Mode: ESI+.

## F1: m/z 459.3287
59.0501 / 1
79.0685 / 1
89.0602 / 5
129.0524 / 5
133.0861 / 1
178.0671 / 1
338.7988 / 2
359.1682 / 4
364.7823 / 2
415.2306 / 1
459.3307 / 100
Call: Peaks explained: 133.0861 C6H13O3+, 129.0524 C4H10NaO3+, 89.0602 C4H9O2+. Best ion formula, uncertain: C23H48NaO7+. RT = 15.3 min

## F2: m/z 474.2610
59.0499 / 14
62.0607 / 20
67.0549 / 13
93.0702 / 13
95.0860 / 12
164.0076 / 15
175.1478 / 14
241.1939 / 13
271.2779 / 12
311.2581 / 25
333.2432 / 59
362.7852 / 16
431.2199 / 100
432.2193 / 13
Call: Neutral losses: C2H8NO4P to 333.2432. Assigned ions: 431.2199 C21H36O7P+, 333.2432 C21H33O3+, 311.2581 C19H35O3+. Tentatively the lipid LPE 18:4 (C23H40NO7P, [M+H]+). RT = 15.3 min

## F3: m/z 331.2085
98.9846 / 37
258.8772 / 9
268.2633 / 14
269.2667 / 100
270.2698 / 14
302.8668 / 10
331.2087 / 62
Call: Composition C15H32NaO6+; not identified further. Another ion of the same compound would help confirm this. Some main peaks are unassigned, so the spectrum may be mixed. RT = 15.3 min

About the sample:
Organism: Bathymodiolus puteoserpentis
Instrument: Q Exactive
Preparation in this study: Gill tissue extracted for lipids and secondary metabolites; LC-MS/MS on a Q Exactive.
Material: gill tissue
Title: Bathymodiolus comp
Tags: metabolomics
